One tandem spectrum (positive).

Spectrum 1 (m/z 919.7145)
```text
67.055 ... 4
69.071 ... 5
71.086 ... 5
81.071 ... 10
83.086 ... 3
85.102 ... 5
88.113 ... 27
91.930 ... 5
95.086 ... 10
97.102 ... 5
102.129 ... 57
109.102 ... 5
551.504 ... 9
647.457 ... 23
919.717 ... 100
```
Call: Composition C57H100KO6+; not identified further. Another ion of the same compound would help confirm this. Some main peaks are unassigned, so the spectrum may be mixed. RT = 16.4 min

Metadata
Species: Homo sapiens
MS platform: Q-Exactive
Preparation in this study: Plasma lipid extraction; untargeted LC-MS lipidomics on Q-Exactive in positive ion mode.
Method: positive mode LC-MS, Q-Exactive
Clinical group: normal control
Material: plasma
Title: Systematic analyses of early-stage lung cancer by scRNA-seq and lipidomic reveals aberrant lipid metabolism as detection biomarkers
